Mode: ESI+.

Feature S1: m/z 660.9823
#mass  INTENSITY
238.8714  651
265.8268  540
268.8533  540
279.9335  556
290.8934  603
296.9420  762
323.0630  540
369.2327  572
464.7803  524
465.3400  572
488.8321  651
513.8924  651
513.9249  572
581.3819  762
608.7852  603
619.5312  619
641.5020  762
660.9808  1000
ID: Likely inorganic or metal-containing ion. Estimated probability 0.65. Retention 111 s.

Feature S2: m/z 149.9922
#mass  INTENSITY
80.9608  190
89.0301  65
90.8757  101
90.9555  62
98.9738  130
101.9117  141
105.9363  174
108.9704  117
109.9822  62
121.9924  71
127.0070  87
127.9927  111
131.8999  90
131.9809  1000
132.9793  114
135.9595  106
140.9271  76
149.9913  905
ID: Likely inorganic or metal-containing ion. Estimated probability 0.65. Retention 110 s.

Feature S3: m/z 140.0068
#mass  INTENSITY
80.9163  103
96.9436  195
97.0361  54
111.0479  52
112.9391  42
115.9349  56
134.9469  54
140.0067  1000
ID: Likely inorganic or metal-containing ion. Estimated probability 0.65. Retention 417 s.

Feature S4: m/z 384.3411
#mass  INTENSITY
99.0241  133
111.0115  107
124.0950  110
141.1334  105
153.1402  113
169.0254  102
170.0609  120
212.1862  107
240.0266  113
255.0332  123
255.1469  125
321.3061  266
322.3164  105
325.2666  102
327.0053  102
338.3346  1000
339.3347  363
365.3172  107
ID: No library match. No formula scored well. Losses from the precursor: CH2O2 to 338.3346, C3H9N to 325.2666. Retention 452 s.

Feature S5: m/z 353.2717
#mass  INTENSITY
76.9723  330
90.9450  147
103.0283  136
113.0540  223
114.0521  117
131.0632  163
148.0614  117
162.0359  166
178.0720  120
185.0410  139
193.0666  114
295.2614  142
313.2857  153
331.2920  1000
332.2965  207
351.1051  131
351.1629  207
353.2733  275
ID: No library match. No formula scored well. Retention 467 s.

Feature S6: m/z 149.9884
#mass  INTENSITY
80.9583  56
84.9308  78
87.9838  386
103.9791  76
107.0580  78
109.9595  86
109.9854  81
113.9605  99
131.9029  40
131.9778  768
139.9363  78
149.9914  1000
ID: Likely inorganic or metal-containing ion. Estimated probability 0.80. Retention 97 s.

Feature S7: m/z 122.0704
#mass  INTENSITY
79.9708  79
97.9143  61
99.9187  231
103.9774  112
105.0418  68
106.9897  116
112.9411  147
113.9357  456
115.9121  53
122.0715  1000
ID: Likely inorganic or metal-containing ion. Estimated probability 0.80. Retention 200 s.

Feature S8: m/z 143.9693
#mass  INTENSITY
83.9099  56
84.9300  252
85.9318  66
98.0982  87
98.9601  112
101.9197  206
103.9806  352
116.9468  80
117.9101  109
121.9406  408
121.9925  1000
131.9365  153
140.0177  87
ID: Likely inorganic or metal-containing ion. Estimated probability 0.80. Retention 248 s.

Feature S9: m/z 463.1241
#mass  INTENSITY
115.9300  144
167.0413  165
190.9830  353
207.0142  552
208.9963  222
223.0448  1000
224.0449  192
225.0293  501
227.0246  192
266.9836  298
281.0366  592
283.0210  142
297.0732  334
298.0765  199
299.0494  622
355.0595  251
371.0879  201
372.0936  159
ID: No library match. Formula candidates: C16H24N4O10P+ (96% of fragment height). Retention 408 s.

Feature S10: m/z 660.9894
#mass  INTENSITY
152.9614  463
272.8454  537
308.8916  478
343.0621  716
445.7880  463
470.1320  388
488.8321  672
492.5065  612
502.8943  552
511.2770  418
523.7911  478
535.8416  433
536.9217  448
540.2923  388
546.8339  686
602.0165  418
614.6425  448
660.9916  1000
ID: Likely inorganic or metal-containing ion. Estimated probability 0.65. Retention 86 s.

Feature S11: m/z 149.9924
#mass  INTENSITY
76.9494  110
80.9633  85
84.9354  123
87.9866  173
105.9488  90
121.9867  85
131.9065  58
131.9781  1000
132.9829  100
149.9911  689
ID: Likely inorganic or metal-containing ion. Estimated probability 0.65. Retention 88 s.

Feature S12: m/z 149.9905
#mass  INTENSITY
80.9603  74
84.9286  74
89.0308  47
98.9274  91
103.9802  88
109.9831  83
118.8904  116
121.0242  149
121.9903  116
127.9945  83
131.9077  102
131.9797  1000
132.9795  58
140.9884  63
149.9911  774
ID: Likely inorganic or metal-containing ion. Estimated probability 0.65. Retention 96 s.

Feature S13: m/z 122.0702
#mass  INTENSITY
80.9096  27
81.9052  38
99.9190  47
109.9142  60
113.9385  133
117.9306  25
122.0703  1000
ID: Likely inorganic or metal-containing ion. A better scan would help confirm this. Estimated probability 0.74. Retention 352 s.

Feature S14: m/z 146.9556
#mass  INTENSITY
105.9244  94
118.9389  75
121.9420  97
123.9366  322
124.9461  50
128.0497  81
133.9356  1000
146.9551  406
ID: Likely inorganic or metal-containing ion. Estimated probability 0.80. Retention 456 s.

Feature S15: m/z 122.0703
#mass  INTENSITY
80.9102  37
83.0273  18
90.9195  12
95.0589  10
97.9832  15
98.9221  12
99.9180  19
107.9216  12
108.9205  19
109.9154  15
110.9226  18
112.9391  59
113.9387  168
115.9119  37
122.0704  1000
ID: Likely inorganic or metal-containing ion. Estimated probability 0.80. Retention 373 s.

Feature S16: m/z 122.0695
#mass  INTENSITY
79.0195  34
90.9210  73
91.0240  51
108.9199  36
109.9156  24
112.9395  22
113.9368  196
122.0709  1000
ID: Likely inorganic or metal-containing ion. A better scan would help confirm this. Estimated probability 0.78. Retention 308 s.

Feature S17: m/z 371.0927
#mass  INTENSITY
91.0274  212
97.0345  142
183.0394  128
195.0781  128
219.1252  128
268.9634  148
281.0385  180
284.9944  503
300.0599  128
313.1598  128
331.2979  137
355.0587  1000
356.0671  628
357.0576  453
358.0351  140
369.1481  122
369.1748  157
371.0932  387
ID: Ion formula probably C18H16ClN4O3+. Retention 446 s.

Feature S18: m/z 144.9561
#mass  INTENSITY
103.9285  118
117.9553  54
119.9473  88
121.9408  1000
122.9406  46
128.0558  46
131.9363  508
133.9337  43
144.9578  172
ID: Likely inorganic or metal-containing ion. Estimated probability 0.80. Retention 437 s.

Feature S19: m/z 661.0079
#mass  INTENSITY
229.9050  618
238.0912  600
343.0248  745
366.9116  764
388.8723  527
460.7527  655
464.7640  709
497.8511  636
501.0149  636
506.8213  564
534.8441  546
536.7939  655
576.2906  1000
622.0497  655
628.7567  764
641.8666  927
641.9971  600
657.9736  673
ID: Likely inorganic or metal-containing ion. Estimated probability 0.65. Retention 89 s.

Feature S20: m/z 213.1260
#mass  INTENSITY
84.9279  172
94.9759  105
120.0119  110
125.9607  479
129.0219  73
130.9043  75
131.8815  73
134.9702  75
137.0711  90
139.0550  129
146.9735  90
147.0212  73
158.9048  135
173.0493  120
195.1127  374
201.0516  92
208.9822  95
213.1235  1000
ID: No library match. No formula scored well. Retention 199 s.

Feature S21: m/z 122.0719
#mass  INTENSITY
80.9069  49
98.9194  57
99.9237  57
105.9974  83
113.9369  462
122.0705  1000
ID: Ion formula probably C6H8N3+. Retention 221 s.

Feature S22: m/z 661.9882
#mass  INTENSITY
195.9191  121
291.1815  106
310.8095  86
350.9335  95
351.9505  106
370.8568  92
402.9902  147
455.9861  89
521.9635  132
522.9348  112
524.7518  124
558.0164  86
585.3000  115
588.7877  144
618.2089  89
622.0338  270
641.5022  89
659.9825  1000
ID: Likely inorganic or metal-containing ion. Estimated probability 0.65. Retention 88 s.

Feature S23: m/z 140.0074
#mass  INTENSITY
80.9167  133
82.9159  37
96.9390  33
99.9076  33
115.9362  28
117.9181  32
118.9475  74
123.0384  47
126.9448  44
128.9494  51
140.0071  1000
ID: Likely inorganic or metal-containing ion. Estimated probability 0.65. Retention 464 s.

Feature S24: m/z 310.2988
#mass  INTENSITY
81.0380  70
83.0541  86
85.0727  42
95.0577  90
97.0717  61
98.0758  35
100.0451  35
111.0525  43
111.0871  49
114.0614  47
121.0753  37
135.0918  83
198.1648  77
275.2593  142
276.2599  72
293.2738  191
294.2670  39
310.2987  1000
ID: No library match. No formula scored well. Losses from the precursor: H2O + NH3 to 275.2593. Retention 460 s.

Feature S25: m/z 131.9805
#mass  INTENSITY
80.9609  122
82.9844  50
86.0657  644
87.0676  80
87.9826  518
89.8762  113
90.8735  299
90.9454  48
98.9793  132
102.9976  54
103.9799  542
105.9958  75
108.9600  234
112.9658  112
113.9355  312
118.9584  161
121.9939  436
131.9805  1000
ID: Likely inorganic or metal-containing ion. Estimated probability 0.80. Retention 265 s.

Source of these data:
Instrument: maXis
Study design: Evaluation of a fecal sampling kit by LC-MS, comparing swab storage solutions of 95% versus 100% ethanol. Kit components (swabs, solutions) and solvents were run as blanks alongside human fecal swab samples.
Run details: run type: blank
Data set: 20200205 FecalKit LCMS Evaluation
MassIVE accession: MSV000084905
